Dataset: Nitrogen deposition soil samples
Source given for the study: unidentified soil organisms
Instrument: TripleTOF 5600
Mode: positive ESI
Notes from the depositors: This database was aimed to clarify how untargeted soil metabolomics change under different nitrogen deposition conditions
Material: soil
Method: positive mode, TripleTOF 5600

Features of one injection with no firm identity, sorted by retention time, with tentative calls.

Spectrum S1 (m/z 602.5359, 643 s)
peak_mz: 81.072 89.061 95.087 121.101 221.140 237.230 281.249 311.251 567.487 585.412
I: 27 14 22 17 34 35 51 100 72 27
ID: Small ions: 121.101 C9H13+, 95.087 C7H11+. No confident formula. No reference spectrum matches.

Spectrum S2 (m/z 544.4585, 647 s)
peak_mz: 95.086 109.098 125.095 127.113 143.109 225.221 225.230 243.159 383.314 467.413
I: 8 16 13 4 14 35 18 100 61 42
annotation: [C7H11+] - [C8H13O+] [C8H15O+] - [C15H29O+] - [C13H23O4+] [C23H43O4+] [C29H55O4+ (loss of C2H7NO2)]
ID: Best ion formula, uncertain: C31H62NO6+.

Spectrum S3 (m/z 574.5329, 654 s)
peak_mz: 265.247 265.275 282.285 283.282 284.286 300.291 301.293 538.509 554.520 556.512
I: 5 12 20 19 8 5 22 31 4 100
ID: Best ion formula, uncertain: C34H70NO5+. The selected precursor is its M+2 isotope peak.

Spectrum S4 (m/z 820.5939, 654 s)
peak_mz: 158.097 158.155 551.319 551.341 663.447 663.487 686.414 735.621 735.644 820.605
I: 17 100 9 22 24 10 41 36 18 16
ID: Small ions: 158.155 C9H20NO+, 158.097 C11H12N+. No confident formula. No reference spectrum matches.

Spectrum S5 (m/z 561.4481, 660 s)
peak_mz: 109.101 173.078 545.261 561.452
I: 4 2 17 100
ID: Best ion formula, uncertain: C33H62NaO5+. This ion alone may not settle the call.

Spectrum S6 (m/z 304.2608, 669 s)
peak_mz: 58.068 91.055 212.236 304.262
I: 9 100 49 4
annotation: - [C7H7+] [C14H30N+ (loss of C4H5NaO)] [precursor]
ID: Tentatively the lipid FA 18:1 amide (C18H35NO, [M+Na]+). This ion alone may not settle the call.

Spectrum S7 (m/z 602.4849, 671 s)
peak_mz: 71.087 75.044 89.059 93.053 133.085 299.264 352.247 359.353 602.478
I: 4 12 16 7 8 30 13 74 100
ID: Small ions: 93.053 C3H9O3+, 89.059 C4H9O2+, 75.044 C3H7O2+. No confident formula. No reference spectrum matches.

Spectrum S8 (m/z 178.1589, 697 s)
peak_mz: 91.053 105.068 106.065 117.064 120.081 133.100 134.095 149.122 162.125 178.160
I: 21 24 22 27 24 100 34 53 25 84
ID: Ion C12H20N+, likely [M+H]+ of C12H19N; structure open. Some main peaks are unassigned, so the spectrum may be mixed.

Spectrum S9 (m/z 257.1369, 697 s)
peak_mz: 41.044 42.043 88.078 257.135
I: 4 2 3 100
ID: The ion is C11H22NaO5+. This ion alone may not settle the call.

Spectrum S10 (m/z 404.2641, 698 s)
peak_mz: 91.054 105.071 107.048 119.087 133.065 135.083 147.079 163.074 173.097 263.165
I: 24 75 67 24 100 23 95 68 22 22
annotation: [C7H7+] [C8H9+] [C7H7O+] - [C9H9O+] - - - [C12H13O+] -
ID: Ion C20H38NO7+, likely [M+NH4]+ of C20H34O7; structure open.

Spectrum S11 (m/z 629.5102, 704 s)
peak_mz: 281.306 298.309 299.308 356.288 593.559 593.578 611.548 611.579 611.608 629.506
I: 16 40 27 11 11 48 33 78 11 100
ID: Best ion formula, uncertain: C38H70NaO5+. This ion alone may not settle the call.

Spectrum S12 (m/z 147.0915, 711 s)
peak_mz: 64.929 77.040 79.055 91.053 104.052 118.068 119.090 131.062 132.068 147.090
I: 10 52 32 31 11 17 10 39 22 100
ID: Small ions: 79.055 C6H7+, 77.040 C6H5+. No confident formula. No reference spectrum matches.

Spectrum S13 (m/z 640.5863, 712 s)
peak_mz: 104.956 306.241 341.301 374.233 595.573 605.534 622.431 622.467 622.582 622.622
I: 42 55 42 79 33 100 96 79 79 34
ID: Best ion formula, uncertain: C39H78NO5+.

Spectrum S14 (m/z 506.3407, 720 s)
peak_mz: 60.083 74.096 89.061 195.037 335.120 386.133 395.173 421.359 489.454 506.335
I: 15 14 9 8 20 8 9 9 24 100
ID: Small ions: 89.061 C4H9O2+, 74.096 C4H12N+. No confident formula. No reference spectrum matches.

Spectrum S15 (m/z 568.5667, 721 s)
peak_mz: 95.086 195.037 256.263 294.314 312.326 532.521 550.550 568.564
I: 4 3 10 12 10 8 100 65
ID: Best ion formula, uncertain: C36H74NO3+. A better scan would help confirm this.

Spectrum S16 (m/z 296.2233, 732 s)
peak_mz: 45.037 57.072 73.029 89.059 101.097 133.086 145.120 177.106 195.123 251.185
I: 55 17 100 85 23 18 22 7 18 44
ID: Small ions: 101.097 C6H13O+, 89.059 C4H9O2+, 73.029 C3H5O2+. No confident formula. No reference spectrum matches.

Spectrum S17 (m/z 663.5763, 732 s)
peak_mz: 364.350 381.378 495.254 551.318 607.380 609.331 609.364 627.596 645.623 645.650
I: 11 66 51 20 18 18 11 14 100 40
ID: Precursor loses HCl to 627.596. No confident formula. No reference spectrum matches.

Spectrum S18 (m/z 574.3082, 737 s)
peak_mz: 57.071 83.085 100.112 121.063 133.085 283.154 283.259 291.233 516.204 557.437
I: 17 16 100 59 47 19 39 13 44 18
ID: Small ions: 100.112 C6H14N+, 83.085 C6H11+. No confident formula. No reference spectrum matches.

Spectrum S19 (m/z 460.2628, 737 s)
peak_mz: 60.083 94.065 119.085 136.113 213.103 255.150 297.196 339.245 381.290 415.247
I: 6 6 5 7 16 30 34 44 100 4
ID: Small ions: 136.113 C9H14N+, 119.085 C9H11+, 94.065 C6H8N+. Ranked ion formulas (unconfirmed): C25H38N3O3S+ (75% of fragment height). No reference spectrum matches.

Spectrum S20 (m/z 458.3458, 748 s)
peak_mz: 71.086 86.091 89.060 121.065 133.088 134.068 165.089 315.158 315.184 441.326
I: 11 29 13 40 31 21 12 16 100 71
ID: Small ions: 89.060 C4H9O2+, 71.086 C5H11+. No confident formula. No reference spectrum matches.

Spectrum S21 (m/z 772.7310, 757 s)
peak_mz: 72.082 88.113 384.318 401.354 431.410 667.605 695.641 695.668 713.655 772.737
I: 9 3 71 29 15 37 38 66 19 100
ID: Precursor loses C3H9N to 713.655. Small ions: 72.082 C4H10N+. No confident formula. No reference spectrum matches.

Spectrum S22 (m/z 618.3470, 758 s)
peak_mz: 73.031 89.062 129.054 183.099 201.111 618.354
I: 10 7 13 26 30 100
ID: Best ion formula, uncertain: C30H52NO12+. A better scan would help confirm this.

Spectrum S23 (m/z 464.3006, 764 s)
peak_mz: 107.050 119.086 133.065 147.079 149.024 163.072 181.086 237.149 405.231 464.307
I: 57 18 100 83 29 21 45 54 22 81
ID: Small ions: 119.086 C9H11+. No confident formula. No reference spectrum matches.

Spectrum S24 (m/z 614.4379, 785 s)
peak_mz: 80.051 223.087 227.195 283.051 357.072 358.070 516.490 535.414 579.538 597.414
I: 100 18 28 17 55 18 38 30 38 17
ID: Precursor loses NH3 to 597.414. Small ions: 80.051 C5H6N+. No confident formula. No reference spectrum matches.

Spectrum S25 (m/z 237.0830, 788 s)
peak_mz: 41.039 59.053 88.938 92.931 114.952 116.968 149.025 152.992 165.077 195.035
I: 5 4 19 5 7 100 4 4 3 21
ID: Likely calcium adduct ion: CaC8H21O3S+.

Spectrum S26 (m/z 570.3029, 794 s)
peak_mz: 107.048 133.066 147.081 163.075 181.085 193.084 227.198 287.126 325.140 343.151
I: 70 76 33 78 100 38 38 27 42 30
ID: No confident formula. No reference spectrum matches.

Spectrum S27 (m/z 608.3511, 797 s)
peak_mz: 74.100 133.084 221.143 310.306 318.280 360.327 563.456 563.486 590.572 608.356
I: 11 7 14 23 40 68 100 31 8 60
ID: No confident formula. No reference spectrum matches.

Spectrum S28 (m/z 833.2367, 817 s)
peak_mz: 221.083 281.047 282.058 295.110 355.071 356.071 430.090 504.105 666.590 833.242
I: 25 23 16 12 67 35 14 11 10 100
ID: Likely siloxane background ion.

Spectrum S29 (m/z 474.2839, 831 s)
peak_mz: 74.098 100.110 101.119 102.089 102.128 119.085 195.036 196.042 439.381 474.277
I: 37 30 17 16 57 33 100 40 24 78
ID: Small ions: 102.128 C6H16N+, 74.098 C4H12N+. No confident formula. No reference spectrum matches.

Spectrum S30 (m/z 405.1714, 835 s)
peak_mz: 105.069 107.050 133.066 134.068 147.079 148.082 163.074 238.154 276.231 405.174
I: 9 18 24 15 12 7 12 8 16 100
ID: Small ions: 105.069 C8H9+. No confident formula. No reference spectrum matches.

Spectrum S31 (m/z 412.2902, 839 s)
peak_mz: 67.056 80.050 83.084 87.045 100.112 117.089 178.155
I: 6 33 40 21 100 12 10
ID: Small ions: 100.112 C6H14N+, 87.045 C4H7O2+, 83.084 C6H11+, 80.050 C5H6N+, 67.056 C5H7+. No confident formula. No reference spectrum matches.

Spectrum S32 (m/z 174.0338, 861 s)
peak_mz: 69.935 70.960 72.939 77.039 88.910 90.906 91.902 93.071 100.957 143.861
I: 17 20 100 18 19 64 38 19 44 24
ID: Small ions: 93.071 C7H9+, 77.039 C6H5+. No confident formula. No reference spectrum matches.
